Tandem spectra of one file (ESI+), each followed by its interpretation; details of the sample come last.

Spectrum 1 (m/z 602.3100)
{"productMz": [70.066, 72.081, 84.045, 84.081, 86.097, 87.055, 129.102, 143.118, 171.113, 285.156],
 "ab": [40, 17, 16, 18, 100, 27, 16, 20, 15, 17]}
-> By mass alone: 171.113 C8H15N2O2+, 143.118 C7H15N2O+, 129.102 C6H13N2O+, 87.055 C3H7N2O+, 86.097 C5H12N+, 84.081 C5H10N+, 84.045 C4H6NO+, 72.081 C4H10N+, 70.066 C4H8N+. Often a marker: 86.097 (leucine or isoleucine immonium), 84.081 (lysine or pipecolate immonium), 84.045 (glutamate or glutamine fragment); isomers are possible. Formula: undetermined. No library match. Observed at 2.6 min.

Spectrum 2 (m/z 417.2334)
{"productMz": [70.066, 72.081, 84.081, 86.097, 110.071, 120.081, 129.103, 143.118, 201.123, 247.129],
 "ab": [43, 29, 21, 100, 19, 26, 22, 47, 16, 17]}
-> C18H33N4O7+; most likely C18H32N4O7 as [M+H]+. No structure assigned. This scan alone may not settle the call. Observed at 2.9 min.
Assigned peaks: 70.066 = C4H8N+; 72.081 = C4H10N+; 84.081 = C5H10N+; 86.097 = C5H12N+; 110.071 = C5H8N3+; 120.081 = C8H10N+; 129.103 = C6H13N2O+; 143.118 = C7H15N2O+; 201.123 = C9H17N2O3+; 247.129 = C10H19N2O5+

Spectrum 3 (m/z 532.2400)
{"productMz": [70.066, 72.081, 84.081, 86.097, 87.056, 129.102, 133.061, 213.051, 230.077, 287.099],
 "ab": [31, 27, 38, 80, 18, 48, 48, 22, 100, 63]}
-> By mass alone: 129.102 C6H13N2O+, 87.056 C3H7N2O+, 86.097 C5H12N+, 84.081 C5H10N+, 72.081 C4H10N+, 70.066 C4H8N+. Often a marker: 84.081 (lysine or pipecolate immonium), 70.066 (proline immonium); isomers are possible. Ranked ion formulas (unconfirmed): C25H34N5O8+ 0.11. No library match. Observed at 0.5 min.

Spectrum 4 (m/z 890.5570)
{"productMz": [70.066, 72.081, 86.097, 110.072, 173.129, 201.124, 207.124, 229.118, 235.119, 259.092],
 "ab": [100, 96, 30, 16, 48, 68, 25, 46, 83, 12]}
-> Tentative composition C41H72N13O9+. Observed at 2.7 min.
Assigned peaks: 70.066 = C4H8N+; 72.081 = C4H10N+; 86.097 = C5H12N+; 110.072 = C5H8N3+; 173.129 = C8H17N2O2+; 201.124 = C9H17N2O3+; 207.124 = C10H15N4O+; 229.118 = C10H17N2O4+; 235.119 = C11H15N4O2+; 259.092 = C10H15N2O6+

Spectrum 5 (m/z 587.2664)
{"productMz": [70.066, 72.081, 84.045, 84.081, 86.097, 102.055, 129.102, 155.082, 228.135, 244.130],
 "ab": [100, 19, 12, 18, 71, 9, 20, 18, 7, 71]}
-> Tentative composition C24H39N6O11+. Observed at 2.3 min.
Assigned peaks: 70.066 = C4H8N+; 72.081 = C4H10N+; 84.045 = C4H6NO+; 84.081 = C5H10N+; 86.097 = C5H12N+; 102.055 = C4H8NO2+; 129.102 = C6H13N2O+; 155.082 = C7H11N2O2+; 228.135 = C10H18N3O3+; 244.130 = C10H18N3O4+

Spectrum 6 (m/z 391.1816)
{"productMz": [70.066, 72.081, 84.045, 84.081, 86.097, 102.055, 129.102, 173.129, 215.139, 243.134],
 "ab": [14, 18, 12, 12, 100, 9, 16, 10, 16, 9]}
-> By mass alone: 173.129 C8H17N2O2+, 129.102 C6H13N2O+, 102.055 C4H8NO2+, 86.097 C5H12N+, 84.081 C5H10N+, 84.045 C4H6NO+, 72.081 C4H10N+, 70.066 C4H8N+. Often a marker: 86.097 (leucine or isoleucine immonium); isomers are possible. Ranked ion formulas (unconfirmed): C15H27N4O8+ 0.23; C17H32N2O4PS+ 0.14. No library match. Observed at 0.4 min.

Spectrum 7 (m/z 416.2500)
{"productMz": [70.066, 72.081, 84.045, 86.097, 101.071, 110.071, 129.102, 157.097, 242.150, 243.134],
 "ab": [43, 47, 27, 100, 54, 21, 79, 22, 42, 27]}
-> C18H34N5O6+; most likely C18H33N5O6 as [M+H]+. No structure assigned. Observed at 2.5 min.
Assigned peaks: 70.066 = C4H8N+; 72.081 = C4H10N+; 84.045 = C4H6NO+; 86.097 = C5H12N+; 101.071 = C4H9N2O+; 110.071 = C5H8N3+; 129.102 = C6H13N2O+; 157.097 = C7H13N2O2+; 242.150 = C11H20N3O3+; 243.134 = C11H19N2O4+

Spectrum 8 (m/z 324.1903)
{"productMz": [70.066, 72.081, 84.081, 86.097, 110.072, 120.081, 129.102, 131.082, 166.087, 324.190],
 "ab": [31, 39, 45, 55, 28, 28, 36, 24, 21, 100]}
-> C14H27N3NaO4+; most likely C14H27N3O4 as [M+Na]+. No structure assigned. Another ion of the same compound would help confirm this. Observed at 1.2 min.
Assigned peaks: 70.066 = C4H8N+; 72.081 = C4H10N+; 84.081 = C5H10N+; 86.097 = C5H12N+; 110.072 = C5H8N3+; 120.081 = C8H10N+; 129.102 = C6H13N2O+; 131.082 = C5H11N2O2+; 166.087 = C9H12NO2+; 324.190 = precursor

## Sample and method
Organism: Mus musculus
Acquired on: Q Exactive
Extract: methanol-water (1:1)
Method: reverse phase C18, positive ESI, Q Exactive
Study: ABX 3D Mouse Plates 1-16
Repository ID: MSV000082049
